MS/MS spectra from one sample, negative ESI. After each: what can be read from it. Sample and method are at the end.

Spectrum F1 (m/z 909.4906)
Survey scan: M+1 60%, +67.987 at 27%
259.242/47 (C19H31-)
283.243/275 (C21H31-)
301.215/47 (C18H30NaO2-)
303.233/999 (C20H31O2-)
327.233/698 (C22H31O2-)
841.503/926 (C48H74O10P-)
What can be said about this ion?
Tentative composition C49H75NaO12P-. It comes off at 5.8 min. Energy setting: 25.

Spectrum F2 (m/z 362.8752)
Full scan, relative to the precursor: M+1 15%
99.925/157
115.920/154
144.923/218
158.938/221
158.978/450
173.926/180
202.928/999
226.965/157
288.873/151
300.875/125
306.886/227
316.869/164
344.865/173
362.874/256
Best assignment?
Reads as inorganic or metal-containing ion. It comes off at 5.8 min. Energy setting: 25.

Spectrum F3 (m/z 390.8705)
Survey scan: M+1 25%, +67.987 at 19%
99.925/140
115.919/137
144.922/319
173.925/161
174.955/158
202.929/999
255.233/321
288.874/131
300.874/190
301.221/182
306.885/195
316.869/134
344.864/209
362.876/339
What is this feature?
Reads as inorganic or metal-containing ion. It comes off at 5.8 min. Energy setting: 25.

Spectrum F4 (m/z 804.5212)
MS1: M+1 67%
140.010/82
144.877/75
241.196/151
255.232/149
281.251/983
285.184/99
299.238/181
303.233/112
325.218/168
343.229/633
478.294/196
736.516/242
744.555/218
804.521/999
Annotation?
Ion formula C45H75NO9P-; adduct and structure open. It comes off at 5.8 min. Energy setting: 25.

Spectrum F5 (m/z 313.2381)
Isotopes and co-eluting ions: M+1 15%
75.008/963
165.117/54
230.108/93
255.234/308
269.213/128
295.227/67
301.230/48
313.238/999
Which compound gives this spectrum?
Ion C18H33O4-, likely [M-H]- of C18H34O4; structure open. It comes off at 5.9 min. Energy setting: 25.

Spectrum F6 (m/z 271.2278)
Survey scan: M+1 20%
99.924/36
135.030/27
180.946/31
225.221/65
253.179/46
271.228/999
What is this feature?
Ion formula C16H31O3-; adduct and structure open. It comes off at 5.9 min. Energy setting: 25.

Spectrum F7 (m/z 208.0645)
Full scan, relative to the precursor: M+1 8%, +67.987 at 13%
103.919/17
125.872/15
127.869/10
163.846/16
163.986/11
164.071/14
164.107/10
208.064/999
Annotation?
Tentative composition C7H14NO4S-. This scan alone may not settle the call. It comes off at 5.9 min. Energy setting: 25.

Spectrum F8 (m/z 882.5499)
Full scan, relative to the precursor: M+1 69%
100.938/63
227.909/147
243.175/110 (C17H23O-)
255.233/999 (C16H31O2-)
297.221/235
341.211/234
354.683/69
355.229/95
428.746/63
480.308/310 (C27H44O7-•)
545.995/74
804.520/134
822.526/361
What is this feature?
Ion C47H81NO12P-, likely [M+HCOO]- of C46H80NO10P; structure open. It comes off at 5.9 min. Energy setting: 25.

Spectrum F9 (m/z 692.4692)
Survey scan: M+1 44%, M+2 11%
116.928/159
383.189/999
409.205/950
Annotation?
No confident formula. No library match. It comes off at 5.9 min. Energy setting: 25.

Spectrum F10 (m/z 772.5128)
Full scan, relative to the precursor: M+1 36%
97.101/82
162.850/90
185.081/149 (C9H13O4-)
198.953/92
255.232/460 (C16H31O2-)
280.830/99
281.249/307 (C18H33O2-)
293.211/540 (C18H29O3-)
301.215/150
337.238/788 (C20H33O4-)
772.514/999 (C41H75NO10P- precursor)
What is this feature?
Tentative composition C41H75NO10P-. It comes off at 5.9 min. Energy setting: 25.

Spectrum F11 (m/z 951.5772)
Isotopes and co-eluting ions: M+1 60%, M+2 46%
205.159/42 (C14H21O-)
277.181/124 (C17H25O3-)
389.233/53 (C23H33O5-)
479.265/54 (C26H39O8-)
607.401/194 (C38H55O6-)
697.433/197 (C41H61O9-)
915.600/999 (C56H83O10-)
Which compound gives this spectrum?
Ion C56H84ClO10-, likely [M+Cl]- of C56H84O10; structure open. It comes off at 5.9 min. Energy setting: 25.
Ranked candidates for C56H84O10 [M+Cl]-: CC(C)(C)c1cc(CCC(=O)OCC(CO)(COC(=O)CCc2cc(C(C)(C)C)c(O)c(C(C)(C)C)c2)COC(=O)CCc2cc(C(C)(C)C)c(O)c(C(C)(C)C)c2)cc(C(C)(C)C)c1O: 50%; not listed: 50%

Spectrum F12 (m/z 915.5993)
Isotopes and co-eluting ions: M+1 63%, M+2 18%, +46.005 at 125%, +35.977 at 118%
205.159/114 (C14H21O-)
259.169/27 (C17H23O2-)
277.181/377 (C17H25O3-)
389.234/212 (C23H33O5-)
437.255/45 (C24H37O7-)
479.265/145 (C26H39O8-)
607.401/452 (C38H55O6-)
655.421/72 (C39H59O8-)
697.432/359 (C41H61O9-)
709.433/42 (C42H61O9-)
915.600/999 (C56H83O10- precursor)
What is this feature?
Tentatively CC(C)(C)c1cc(CCC(=O)OCC(CO)(COC(=O)CCc2cc(C(C)(C)C)c(O)c(C(C)(C)C)c2)COC(=O)CCc2cc(C(C)(C)C)c(O)c(C(C)(C)C)c2)cc(C(C)(C)C)c1O or a related isomer (C56H84O10, [M-H]-). It comes off at 6.0 min. Energy setting: 25.
Ranked candidates for C56H84O10 [M-H]-: CC(C)(C)c1cc(CCC(=O)OCC(CO)(COC(=O)CCc2cc(C(C)(C)C)c(O)c(C(C)(C)C)c2)COC(=O)CCc2cc(C(C)(C)C)c(O)c(C(C)(C)C)c2)cc(C(C)(C)C)c1O: 43%; not listed: 57%

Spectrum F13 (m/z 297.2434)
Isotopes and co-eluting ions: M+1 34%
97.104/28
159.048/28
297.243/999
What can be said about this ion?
Tentative composition C18H33O3-. This scan alone may not settle the call. It comes off at 6.0 min. Energy setting: 25.

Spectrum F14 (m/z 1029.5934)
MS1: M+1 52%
112.985/999 (C2F3O2-)
134.045/152
301.201/351 (C16H29O5-)
301.241/407
328.902/183
393.425/189
570.600/169
Best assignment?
Tentatively CC(C)(C)c1cc(CCC(=O)OCC(CO)(COC(=O)CCc2cc(C(C)(C)C)c(O)c(C(C)(C)C)c2)COC(=O)CCc2cc(C(C)(C)C)c(O)c(C(C)(C)C)c2)cc(C(C)(C)C)c1O (C56H84O10, [M+CF3COO]-). Class: Benzene and substituted derivatives. Another ion of the same compound would help confirm this. It comes off at 6.0 min. Energy setting: 25.

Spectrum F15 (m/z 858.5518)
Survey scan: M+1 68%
152.996/91 (C3H6O5P-)
153.128/192 (C10H17O-)
224.068/83
227.257/222
255.234/999 (C16H31O2-)
273.223/307 (C19H29O-)
301.233/96
317.213/682 (C20H29O3-)
331.230/224 (C24H29N-•)
392.021/74
480.311/176
780.521/122
790.566/472
Best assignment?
Probably PC 36:4;O2, C44H80NO10P, as [M+HCOO]-. It comes off at 6.1 min. Energy setting: 25.

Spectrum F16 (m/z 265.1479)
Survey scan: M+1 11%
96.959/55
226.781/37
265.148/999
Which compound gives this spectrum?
Tentative composition C12H25O4S-. This scan alone may not settle the call. It comes off at 6.1 min. Energy setting: 25.

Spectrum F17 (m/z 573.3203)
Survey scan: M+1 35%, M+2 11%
112.985/999 (C2H2NaO4-)
166.996/133 (C5H4NaO5-)
456.760/162
Annotation?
Tentative composition C34H46NaO6-. Another ion of the same compound would help confirm this. It comes off at 6.1 min. Energy setting: 25.

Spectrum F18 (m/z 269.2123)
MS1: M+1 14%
144.885/27
225.223/54 (C15H29O-)
269.212/999 (C16H29O3- precursor)
Annotation?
Ion formula C16H29O3-; adduct and structure open. This scan alone may not settle the call. It comes off at 6.1 min. Energy setting: 25.

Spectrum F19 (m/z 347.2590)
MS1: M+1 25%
301.211/15
319.264/23 (C21H35O2-)
347.259/999 (C22H35O3- precursor)
Annotation?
Tentative composition C22H35O3-. This scan alone may not settle the call. It comes off at 6.2 min. Energy setting: 25.

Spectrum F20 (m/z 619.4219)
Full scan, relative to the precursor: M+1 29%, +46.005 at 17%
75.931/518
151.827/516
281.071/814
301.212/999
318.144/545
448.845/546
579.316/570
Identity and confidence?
Tentative composition C36H59O8-. This scan alone may not settle the call. Much of the strong signal is not assigned to this ion. It comes off at 6.3 min. Energy setting: 25.

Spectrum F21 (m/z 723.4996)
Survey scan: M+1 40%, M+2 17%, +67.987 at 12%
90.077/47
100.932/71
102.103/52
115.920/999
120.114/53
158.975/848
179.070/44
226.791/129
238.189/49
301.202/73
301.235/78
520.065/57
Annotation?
No confident formula. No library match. It comes off at 6.3 min. Energy setting: 25.

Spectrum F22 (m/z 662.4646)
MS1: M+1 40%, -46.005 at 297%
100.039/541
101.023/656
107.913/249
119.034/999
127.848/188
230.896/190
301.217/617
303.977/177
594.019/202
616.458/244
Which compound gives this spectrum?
Tentative composition C38H64NO8-. It comes off at 6.3 min. Energy setting: 25.

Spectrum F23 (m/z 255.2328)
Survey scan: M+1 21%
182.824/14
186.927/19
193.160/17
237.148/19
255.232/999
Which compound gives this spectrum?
Tentative composition C16H31O2-. Possibly formed in the source. It comes off at 6.4 min. Energy setting: 25.

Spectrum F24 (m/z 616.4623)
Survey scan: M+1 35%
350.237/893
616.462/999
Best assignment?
Tentative formulas, best first: C34H66NO6S- 0.31. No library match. It comes off at 6.4 min. Energy setting: 25.

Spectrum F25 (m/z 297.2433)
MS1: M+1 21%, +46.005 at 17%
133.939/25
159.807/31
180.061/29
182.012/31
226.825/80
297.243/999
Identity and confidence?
Tentative composition C18H33O3-. It comes off at 6.4 min. Energy setting: 25.

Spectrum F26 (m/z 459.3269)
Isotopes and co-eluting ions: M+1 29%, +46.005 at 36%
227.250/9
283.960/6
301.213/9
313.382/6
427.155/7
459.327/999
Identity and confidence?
Tentative composition C32H43O2-. Another ion of the same compound would help confirm this. It comes off at 6.4 min. Energy setting: 25.

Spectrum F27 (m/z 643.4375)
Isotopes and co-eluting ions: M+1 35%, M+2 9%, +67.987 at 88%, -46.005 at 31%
277.123/999
283.734/133
301.205/348 (C19H27NO2-•)
301.248/202
337.311/215 (C22H41O2-)
575.454/267
Best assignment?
Tentative composition C34H63N2O7S-. This scan alone may not settle the call. It comes off at 6.5 min. Energy setting: 25.

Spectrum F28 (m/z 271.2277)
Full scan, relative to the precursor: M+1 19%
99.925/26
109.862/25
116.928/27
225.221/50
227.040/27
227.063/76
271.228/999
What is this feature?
Tentative composition C16H31O3-. This scan alone may not settle the call. It comes off at 6.5 min. Energy setting: 25.

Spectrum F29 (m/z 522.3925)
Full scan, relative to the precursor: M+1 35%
103.041/13 (C4H7O3-)
140.011/34 (C2H7NO4P-)
144.873/13
301.198/17
301.232/27
405.089/16
461.340/31 (C25H50O5P-)
522.393/999 (C27H57NO6P- precursor)
Annotation?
Tentative composition C27H57NO6P-. It comes off at 6.5 min. Energy setting: 25.
Ranked candidates for C27H58NO6P [M-H]-: Edelfosine, CCCCCCCCCCCCCCCCCCOCC(COP(=O)([O-])OCC[N+](C)(C)C)OC: 28%; not listed: 72%

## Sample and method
Mass spectrometer: Thermo Q Exactive Plus Orbitrap
Preparation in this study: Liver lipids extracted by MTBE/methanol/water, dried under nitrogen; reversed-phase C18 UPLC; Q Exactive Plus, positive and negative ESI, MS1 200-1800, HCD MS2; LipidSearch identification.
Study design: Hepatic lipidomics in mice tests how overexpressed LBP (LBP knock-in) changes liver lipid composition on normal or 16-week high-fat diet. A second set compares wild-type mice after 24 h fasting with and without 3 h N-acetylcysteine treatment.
Run details: run type: pooled QC; method: negative mode, reversed phase C18; material: Liver; chromatography: Reversed phase; ACQUITY UPLC CSH C18 (100 x 2.1mm,1.7um)
Study: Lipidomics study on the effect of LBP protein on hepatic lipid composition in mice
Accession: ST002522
